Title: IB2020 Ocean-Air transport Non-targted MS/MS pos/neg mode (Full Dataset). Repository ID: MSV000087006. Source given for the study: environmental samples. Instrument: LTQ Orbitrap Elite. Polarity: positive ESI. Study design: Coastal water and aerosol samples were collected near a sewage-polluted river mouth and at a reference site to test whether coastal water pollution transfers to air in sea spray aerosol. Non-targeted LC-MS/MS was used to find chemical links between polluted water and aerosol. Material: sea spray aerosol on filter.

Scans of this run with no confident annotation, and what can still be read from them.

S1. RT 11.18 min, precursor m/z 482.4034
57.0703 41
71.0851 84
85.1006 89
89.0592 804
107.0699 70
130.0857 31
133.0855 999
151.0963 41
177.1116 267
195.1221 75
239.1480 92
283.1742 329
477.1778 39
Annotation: C25H56NO7+; most likely C25H52O7 as [M+NH4]+. No structure assigned. Confidence 0.88.
Structure candidates for C25H52O7 [M+NH4]+, most likely first: CCCCCCCCCCCCCOCCOCCOCCOCCOCCOCCO (0.27); CCCCCCCCCCCC(C)OCCOCCOCCOCCOCCOCCO (in silico) (0.08); none of these (0.65)
Fragment ions: 283.1742 = C12H27O7+; 239.1480 = C10H23O6+; 195.1221 = C8H19O5+; 151.0963 = C6H15O4+; 107.0699 = C4H11O3+; 85.1006 = C6H13+; 71.0851 = C5H11+; 57.0703 = C4H9+

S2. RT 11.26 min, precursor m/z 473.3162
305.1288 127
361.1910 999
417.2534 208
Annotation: Tentative composition C29H46O3P+. Likely class: Benzene and substituted derivatives. Confidence 0.72.
Structure candidates for C29H45O3P [M+H]+, most likely first: CC(C)(C)c1ccc(OP(C)(=O)Oc2ccc(C(C)(C)C)cc2C(C)(C)C)c(C(C)(C)C)c1 (0.30); bis(2,4-ditert-butylphenyl) methyl phosphite, COP(Oc1ccc(C(C)(C)C)cc1C(C)(C)C)Oc1ccc(C(C)(C)C)cc1C(C)(C)C (0.11); Cc1cc(C(C)(C)C)c(OP(O)Oc2ccc(C(C)(C)C)cc2C(C)(C)C)c(C(C)(C)C)c1 (0.04); Cc1cc(C(C)(C)C)cc(C(C)(C)C)c1OP(O)Oc1ccc(C(C)(C)C)cc1C(C)(C)C (0.03); none of these (0.52)
Fragment ions: 417.2534 = C25H38O3P+ (C4H8 lost); 361.1910 = C21H30O3P+; 305.1288 = C17H22O3P+

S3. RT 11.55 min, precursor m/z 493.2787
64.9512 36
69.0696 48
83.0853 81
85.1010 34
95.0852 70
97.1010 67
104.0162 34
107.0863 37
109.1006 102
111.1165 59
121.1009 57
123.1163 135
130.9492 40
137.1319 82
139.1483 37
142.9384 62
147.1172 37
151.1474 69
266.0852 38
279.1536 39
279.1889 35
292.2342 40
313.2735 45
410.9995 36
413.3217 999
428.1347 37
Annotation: Tentative composition C22H46NaO8S+. Confidence 0.68.
Structure candidates for C22H46O8S [M+Na]+, most likely first: CCCCCCCCCCCCCCOCCOCCOCCOCCOS(=O)(=O)O (0.17); CCCCCCCCCCCCCCCCOCC(O)COCC(O)COS(=O)(=O)O (in silico) (0.03); none of these (0.80)
Fragment ions: 413.3217 = C22H46NaO5+ (SO3 lost); 151.1474 = C11H19+; 137.1319 = C10H17+; 123.1163 = C9H15+; 121.1009 = C9H13+; 111.1165 = C8H15+; 109.1006 = C8H13+; 97.1010 = C7H13+; 95.0852 = C7H11+; 83.0853 = C6H11+; 69.0696 = C5H9+

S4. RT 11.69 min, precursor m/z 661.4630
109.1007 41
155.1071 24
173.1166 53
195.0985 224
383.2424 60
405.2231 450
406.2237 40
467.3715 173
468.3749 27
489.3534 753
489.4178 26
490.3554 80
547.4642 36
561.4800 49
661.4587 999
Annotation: Tentative composition C37H66NaO8+.
Fragment ions: 661.4587 = precursor; 489.3534 = C28H50NaO5+; 467.3715 = C28H51O5+; 405.2231 = C21H34NaO6+; 383.2424 = C21H35O6+; 195.0985 = C9H16NaO3+; 173.1166 = C9H17O3+; 109.1007 = C8H13+

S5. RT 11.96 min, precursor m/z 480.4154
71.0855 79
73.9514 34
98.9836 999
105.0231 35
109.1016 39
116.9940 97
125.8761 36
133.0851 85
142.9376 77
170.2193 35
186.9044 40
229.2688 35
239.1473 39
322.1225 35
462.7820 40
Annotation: Fragments with one fitting formula: 133.0851 C6H13O3+, 71.0855 C5H11+. No confident formula. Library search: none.

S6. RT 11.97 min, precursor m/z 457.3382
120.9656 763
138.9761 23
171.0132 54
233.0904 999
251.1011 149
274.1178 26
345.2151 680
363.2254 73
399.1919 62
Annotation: Likely Tris(2-ethylhexyl)phosphate, CCCCC(CC)COP(=O)(OCC(CC)CCCC)OCC(CC)CCCC (C24H51O4P, [M+Na]+). Confidence 0.85.
Structure candidates for C24H51O4P [M+Na]+, most likely first: Tris(2-ethylhexyl)phosphate, CCCCC(CC)COP(=O)(OCC(CC)CCCC)OCC(CC)CCCC (0.85); trioctyl phosphate, CCCCCCCCOP(=O)(OCCCCCCCC)OCCCCCCCC (0.05); none of these (0.10)
Fragment ions: 345.2151 = C16H35NaO4P+; 233.0904 = C8H19NaO4P+

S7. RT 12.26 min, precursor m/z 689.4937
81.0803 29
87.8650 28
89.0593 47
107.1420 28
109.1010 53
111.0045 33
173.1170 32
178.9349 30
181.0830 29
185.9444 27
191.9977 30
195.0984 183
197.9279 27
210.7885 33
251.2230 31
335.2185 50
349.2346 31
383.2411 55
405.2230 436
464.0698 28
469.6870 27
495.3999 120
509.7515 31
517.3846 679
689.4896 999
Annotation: Tentative composition C39H70NaO8+.
Fragment ions: 689.4896 = precursor; 517.3846 = C30H54NaO5+; 495.3999 = C28H56NaO5+; 405.2230 = C21H34NaO6+; 383.2411 = C21H35O6+; 349.2346 = C19H34NaO4+; 335.2185 = C18H32NaO4+; 195.0984 = C9H16NaO3+; 181.0830 = C8H14NaO3+; 173.1170 = C9H17O3+; 111.0045 = C3H4NaO3+; 109.1010 = C8H13+

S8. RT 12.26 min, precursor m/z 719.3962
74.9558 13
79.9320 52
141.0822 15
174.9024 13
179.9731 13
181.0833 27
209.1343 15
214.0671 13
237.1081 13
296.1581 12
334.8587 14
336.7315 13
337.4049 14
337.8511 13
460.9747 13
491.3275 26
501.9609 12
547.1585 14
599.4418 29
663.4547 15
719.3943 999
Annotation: Tentative composition C37H60NaO12+. This scan alone may not settle the call.

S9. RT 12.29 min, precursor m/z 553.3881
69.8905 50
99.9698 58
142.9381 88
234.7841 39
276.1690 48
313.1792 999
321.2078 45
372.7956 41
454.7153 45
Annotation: Tentative composition C30H58NaO5S+. This scan alone may not settle the call. Confidence 0.69.
Structure candidates for C30H58O5S [M+Na]+, most likely first: Didodecyl 3,3'-sulphinylbispropionate, CCCCCCCCCCCCOC(=O)CC[S+]([O-])CCC(=O)OCCCCCCCCCCCC (0.24); none of these (0.76)
Fragment ions: 321.2078 = C16H33O4S+; 313.1792 = C15H30NaO3S+

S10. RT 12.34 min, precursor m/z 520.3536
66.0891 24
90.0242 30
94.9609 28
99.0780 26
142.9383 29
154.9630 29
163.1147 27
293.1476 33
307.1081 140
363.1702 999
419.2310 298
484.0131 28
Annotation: [M+NH4]+ of C30H47O4P; best candidate, uncertain: bis(2,4-ditert-butylphenyl) ethyl phosphate, CCOP(=O)(Oc1ccc(C(C)(C)C)cc1C(C)(C)C)Oc1ccc(C(C)(C)C)cc1C(C)(C)C. Confidence 0.61.
Structure candidates for C30H47O4P [M+NH4]+, most likely first: bis(2,4-ditert-butylphenyl) ethyl phosphate, CCOP(=O)(Oc1ccc(C(C)(C)C)cc1C(C)(C)C)Oc1ccc(C(C)(C)C)cc1C(C)(C)C (0.61); none of these (0.39)
Fragment ions: 363.1702 = C20H28O4P+; 307.1081 = C16H20O4P+

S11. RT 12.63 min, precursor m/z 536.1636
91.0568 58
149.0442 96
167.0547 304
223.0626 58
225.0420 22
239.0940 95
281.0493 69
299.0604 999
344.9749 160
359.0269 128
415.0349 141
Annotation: Reads as siloxane background ion. Confidence 0.95.

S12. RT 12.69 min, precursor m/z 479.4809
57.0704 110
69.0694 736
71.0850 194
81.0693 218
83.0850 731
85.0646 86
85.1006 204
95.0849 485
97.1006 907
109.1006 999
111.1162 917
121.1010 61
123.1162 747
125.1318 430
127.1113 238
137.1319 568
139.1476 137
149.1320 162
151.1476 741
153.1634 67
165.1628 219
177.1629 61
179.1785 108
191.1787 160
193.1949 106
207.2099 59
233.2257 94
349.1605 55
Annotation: Tentative composition C32H63O2+. Confidence 0.78.
Fragment ions: 233.2257 = C17H29+; 207.2099 = C15H27+; 193.1949 = C14H25+; 191.1787 = C14H23+; 179.1785 = C13H23+; 177.1629 = C13H21+; 165.1628 = C12H21+; 153.1634 = C11H21+; 151.1476 = C11H19+; 149.1320 = C11H17+; 139.1476 = C10H19+; 137.1319 = C10H17+; 127.1113 = C8H15O+; 125.1318 = C9H17+; 123.1162 = C9H15+; 121.1010 = C9H13+; 111.1162 = C8H15+; 109.1006 = C8H13+; 97.1006 = C7H13+; 95.0849 = C7H11+; 85.1006 = C6H13+; 85.0646 = C5H9O+; 83.0850 = C6H11+; 81.0693 = C6H9+; 71.0850 = C5H11+; 69.0694 = C5H9+; 57.0704 = C4H9+

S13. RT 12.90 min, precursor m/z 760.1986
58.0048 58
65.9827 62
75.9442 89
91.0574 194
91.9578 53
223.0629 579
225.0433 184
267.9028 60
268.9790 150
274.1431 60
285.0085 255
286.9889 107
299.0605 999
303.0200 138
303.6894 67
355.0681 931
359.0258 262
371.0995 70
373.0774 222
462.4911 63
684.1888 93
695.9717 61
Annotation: Reads as siloxane background ion. Confidence 0.95.

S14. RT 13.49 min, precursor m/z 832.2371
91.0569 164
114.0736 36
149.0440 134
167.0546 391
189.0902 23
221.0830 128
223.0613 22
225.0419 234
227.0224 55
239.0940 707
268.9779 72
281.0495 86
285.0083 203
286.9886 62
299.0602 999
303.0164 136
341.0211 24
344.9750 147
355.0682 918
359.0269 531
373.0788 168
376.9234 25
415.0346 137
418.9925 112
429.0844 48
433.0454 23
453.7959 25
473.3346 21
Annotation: Reads as siloxane background ion. Confidence 0.95.

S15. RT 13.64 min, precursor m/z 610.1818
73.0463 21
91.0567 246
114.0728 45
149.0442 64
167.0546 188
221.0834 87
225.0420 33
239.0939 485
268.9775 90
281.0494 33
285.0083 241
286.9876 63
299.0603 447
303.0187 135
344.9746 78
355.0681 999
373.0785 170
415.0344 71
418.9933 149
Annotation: Reads as siloxane background ion. Confidence 0.95.

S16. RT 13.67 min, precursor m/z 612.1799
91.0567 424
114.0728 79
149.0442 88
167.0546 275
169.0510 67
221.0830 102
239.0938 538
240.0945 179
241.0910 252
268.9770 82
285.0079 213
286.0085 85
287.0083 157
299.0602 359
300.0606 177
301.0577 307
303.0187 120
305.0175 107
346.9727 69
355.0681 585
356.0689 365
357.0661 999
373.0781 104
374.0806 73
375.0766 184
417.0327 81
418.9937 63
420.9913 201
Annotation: Fragments with one fitting formula: 149.0442 C5H9O5+. No confident formula. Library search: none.

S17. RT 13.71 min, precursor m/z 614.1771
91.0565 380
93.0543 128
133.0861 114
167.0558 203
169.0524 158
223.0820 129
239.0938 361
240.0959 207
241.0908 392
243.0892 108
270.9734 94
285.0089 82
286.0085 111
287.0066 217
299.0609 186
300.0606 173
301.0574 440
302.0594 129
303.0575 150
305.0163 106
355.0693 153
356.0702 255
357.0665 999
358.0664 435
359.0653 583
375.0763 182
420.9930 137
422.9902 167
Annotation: Fragments with one fitting formula: 167.0558 C6H7N4O2+, 93.0543 C3H9O3+. No confident formula. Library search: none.

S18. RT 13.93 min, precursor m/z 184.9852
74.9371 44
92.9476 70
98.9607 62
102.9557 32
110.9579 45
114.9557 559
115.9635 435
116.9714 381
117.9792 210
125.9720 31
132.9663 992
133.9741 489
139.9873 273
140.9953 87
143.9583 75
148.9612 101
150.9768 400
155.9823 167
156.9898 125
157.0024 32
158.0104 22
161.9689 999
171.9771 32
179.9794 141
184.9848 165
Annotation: Reads as inorganic or metal-containing ion. Confidence 0.80.

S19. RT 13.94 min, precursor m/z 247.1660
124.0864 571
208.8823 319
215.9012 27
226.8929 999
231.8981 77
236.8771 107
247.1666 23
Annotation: Reads as inorganic or metal-containing ion. This scan alone may not settle the call. Confidence 0.78.
